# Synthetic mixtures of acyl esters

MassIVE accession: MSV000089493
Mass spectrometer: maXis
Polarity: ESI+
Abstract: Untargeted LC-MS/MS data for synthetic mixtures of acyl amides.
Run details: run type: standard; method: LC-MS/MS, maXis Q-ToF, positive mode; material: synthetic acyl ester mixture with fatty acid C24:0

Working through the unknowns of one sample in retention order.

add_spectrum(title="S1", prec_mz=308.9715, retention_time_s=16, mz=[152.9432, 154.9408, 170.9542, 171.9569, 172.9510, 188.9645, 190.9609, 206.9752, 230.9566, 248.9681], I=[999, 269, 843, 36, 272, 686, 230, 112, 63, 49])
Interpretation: Reads as inorganic or metal-containing ion.

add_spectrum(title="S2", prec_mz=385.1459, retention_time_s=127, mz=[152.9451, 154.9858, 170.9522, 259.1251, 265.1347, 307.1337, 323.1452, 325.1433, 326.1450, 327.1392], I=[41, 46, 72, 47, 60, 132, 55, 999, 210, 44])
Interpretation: Tentative formulas, best first: C16H26N4O3PS+, score 0.12.

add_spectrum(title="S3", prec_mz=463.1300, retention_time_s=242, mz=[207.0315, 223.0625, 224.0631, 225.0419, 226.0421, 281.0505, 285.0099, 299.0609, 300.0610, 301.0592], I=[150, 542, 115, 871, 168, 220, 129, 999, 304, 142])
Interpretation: Not annotated.

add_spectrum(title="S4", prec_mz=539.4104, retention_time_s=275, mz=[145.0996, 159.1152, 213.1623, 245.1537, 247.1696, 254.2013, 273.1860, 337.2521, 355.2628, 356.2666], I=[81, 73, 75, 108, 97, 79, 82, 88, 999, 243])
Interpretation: Ion C35H55O4+, likely [M+H-2H2O]+ of C35H58O6; structure open.
Fragment ions: 245.1537: C16H21O2+; 247.1696: C16H23O2+; 337.2521: C24H33O+; 355.2628: C24H35O2+
Structure candidates for C35H58O6 [M+H-2H2O]+, most likely first: C=CCCCCCCCCC(=O)OC1CCC2(C)C(C1)CC(O)C1C2CC(O)C2(C)C(C(C)CCC(=O)O)CCC12: 0.49; not listed: 0.51

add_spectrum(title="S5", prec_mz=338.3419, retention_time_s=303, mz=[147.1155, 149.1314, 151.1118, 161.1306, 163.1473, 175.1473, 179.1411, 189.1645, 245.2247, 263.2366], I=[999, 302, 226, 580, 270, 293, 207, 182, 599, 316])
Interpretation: Composition C22H44NO+; not identified further. A better scan would help confirm this. Some main peaks are unassigned, so the spectrum may be mixed.

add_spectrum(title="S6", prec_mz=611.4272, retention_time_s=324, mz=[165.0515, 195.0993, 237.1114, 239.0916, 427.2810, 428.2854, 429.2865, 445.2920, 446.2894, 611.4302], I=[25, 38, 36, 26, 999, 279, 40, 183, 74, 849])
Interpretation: Best ion formula, uncertain: C36H60NaO6+. This ion alone may not settle the call.
Fragment ions: 427.2810: C25H40NaO4+; 611.4302: precursor

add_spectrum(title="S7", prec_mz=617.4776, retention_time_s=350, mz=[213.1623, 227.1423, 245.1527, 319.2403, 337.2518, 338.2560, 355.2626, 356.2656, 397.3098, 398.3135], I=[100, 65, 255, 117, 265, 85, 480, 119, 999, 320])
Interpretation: Ion C38H65O6+, likely [M+H]+ of C38H64O6; structure open. Class: Steroids and steroid derivatives.
Fragment ions: 227.1423: C16H19O+; 245.1527: C16H21O2+; 319.2403: C24H31+; 337.2518: C24H33O+; 355.2626: C24H35O2+; 397.3098: C27H41O2+
Structure candidates for C38H64O6 [M+H]+, most likely first: C=CCCCCCCCCC(=O)OC1CCC2(C)C(C1)CC(O)C1C2CC(O)C2(C)C(C(C)CCC(=O)OC(C)C)CCC12 (in silico): 0.11; CCCCCCCCC=CCCCC(=O)OC1CCC2(C)C(C1)CC(O)C1C2CC(O)C2(C)C(C(C)CCC(=O)O)CCC12 (in silico): 0.06; not listed: 0.83

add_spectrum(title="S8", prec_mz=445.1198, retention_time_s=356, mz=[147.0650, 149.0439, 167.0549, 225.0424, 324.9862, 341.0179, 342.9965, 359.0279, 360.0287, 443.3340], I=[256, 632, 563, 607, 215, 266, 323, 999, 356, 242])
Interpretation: Reads as siloxane background ion.

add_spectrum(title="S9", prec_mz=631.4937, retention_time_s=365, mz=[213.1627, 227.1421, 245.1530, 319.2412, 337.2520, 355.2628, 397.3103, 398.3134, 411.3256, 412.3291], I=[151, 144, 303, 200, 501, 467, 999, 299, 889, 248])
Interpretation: [M+H]+ of C39H66O6; probably CCCCC=CCCCCCCCCC(=O)OC1CCC2(C)C(C1)CC(O)C1C2CC(O)C2(C)C(C(C)CCC(=O)O)CCC12 or a near isomer.
Fragment ions: 213.1627: C16H21+; 227.1421: C16H19O+; 245.1530: C16H21O2+; 319.2412: C24H31+; 337.2520: C24H33O+; 355.2628: C24H35O2+; 397.3103: C27H41O2+; 411.3256: C28H43O2+

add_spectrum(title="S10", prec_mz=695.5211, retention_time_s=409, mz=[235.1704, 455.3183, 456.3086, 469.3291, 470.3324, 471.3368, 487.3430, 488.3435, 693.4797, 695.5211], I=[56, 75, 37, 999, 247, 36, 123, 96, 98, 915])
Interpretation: [M+Na]+ of C42H72O6; probably CCCCCCCCC=CCCCCCCCC(=O)OC1CCC2(C)C(C1)CC(O)C1C2CC(O)C2(C)C(C(C)CCC(=O)O)CCC12 or a near isomer. This ion alone may not settle the call.
Fragment ions: 487.3430: C30H47O5+; 695.5211: precursor

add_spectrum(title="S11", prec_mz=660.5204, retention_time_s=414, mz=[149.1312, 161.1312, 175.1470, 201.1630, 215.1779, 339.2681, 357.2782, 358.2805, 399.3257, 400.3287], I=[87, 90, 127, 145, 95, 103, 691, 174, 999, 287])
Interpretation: Best ion formula, uncertain: C40H70NO6+.
Fragment ions: 175.1470: C13H19+; 201.1630: C15H21+; 339.2681: C24H35O+; 357.2782: C24H37O2+; 399.3257: C27H43O2+

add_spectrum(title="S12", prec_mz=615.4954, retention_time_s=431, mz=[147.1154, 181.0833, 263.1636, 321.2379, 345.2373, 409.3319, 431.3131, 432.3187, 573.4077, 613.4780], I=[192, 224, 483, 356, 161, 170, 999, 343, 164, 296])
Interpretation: Best ion formula, uncertain: C37H68NaO5+. This ion alone may not settle the call.
Fragment ions: 181.0833: C8H14NaO3+; 263.1636: C16H23O3+; 321.2379: C18H34NaO3+; 409.3319: C25H45O4+; 431.3131: C25H44NaO4+

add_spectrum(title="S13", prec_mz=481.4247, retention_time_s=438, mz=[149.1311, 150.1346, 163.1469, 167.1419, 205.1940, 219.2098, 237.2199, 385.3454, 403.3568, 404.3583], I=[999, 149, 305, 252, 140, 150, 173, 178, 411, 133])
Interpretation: Composition C30H57O4+; not identified further. Class: Fatty Acyls.
Fragment ions: 163.1469: C12H19+; 167.1419: C11H19O+; 205.1940: C15H25+; 219.2098: C16H27+; 237.2199: C16H29O+; 385.3454: C27H45O+ (C3H12O3 lost); 403.3568: C27H47O2+ (C3H10O2 lost)

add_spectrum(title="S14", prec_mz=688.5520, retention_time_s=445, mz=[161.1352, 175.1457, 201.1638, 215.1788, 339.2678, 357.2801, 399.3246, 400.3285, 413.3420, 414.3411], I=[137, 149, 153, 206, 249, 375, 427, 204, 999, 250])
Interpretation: Best ion formula, uncertain: C42H74NO6+.
Fragment ions: 201.1638: C15H21+; 215.1788: C16H23+; 339.2678: C24H35O+; 399.3246: C27H43O2+; 413.3420: C28H45O2+

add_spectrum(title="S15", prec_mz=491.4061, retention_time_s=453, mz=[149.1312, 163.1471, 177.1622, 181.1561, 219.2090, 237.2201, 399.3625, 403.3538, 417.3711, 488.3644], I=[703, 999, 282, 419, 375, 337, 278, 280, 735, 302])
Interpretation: Best ion formula, uncertain: C29H56NaO4+. This ion alone may not settle the call.
Fragment ions: 149.1312: C11H17+; 163.1471: C12H19+; 181.1561: C10H22NaO+; 237.2201: C16H29O+; 399.3625: C28H47O+ (CH9NaO3 lost); 403.3538: C25H48NaO2+ (C4H8O2 lost)

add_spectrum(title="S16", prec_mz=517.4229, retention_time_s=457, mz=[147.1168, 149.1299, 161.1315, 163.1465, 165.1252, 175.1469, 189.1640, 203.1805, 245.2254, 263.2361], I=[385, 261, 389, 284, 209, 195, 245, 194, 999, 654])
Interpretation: Tentatively 12-tridec-12-enoyloxyoctadecanoic acid, C=CCCCCCCCCCCC(=O)OC(CCCCCC)CCCCCCCCCCC(=O)O or a related isomer (C31H58O4, [M+Na]+). Class: Fatty Acyls. This ion alone may not settle the call.
Fragment ions: 147.1168: C11H15+; 161.1315: C12H17+; 165.1252: C9H18NaO+; 175.1469: C13H19+; 189.1640: C14H21+; 245.2254: C18H29+; 263.2361: C18H31O+

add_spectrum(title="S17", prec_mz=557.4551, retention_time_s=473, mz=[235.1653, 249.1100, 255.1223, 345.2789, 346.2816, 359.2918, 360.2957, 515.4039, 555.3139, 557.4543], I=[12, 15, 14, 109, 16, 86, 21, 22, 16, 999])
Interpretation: Ion C34H62NaO4+, likely [M+Na]+ of C34H62O4; structure open. Class: Fatty Acyls. This ion alone may not settle the call.
Fragment ions: 235.1653: C13H24NaO2+; 249.1100: C12H18NaO4+; 345.2789: C23H37O2+; 359.2918: C22H40NaO2+; 515.4039: C31H56NaO4+ (C3H6 lost); 557.4543: precursor

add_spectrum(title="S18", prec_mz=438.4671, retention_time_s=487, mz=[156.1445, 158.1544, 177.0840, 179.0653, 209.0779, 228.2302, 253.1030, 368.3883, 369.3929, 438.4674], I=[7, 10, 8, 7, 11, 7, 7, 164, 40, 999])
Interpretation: Tentative formulas, best first: C29H60NO+, score 0.13.

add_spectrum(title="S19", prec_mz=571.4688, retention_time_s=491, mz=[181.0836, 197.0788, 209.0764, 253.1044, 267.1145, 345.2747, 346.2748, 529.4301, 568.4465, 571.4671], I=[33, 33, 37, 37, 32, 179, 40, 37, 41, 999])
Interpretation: Best ion formula, uncertain: C35H64NaO4+. This ion alone may not settle the call.

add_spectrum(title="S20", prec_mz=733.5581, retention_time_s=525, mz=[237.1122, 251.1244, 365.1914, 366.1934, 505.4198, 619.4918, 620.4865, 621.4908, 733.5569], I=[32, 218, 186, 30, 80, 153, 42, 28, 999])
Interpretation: Best ion formula, uncertain: C42H78NaO8+. This ion alone may not settle the call.
Fragment ions: 237.1122: C13H17O4+; 251.1244: C12H20NaO4+; 365.1914: C18H30NaO6+; 505.4198: C30H58NaO4+; 733.5569: precursor

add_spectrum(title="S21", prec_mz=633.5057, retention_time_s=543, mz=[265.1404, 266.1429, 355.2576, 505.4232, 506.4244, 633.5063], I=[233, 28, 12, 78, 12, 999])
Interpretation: Best ion formula, uncertain: C37H70NaO6+. A better scan would help confirm this.
Fragment ions: 265.1404: C13H22NaO4+; 633.5063: precursor

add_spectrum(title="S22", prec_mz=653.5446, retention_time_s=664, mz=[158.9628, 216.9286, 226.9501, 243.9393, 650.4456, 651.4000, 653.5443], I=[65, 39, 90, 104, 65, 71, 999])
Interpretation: Reads as inorganic or metal-containing ion.
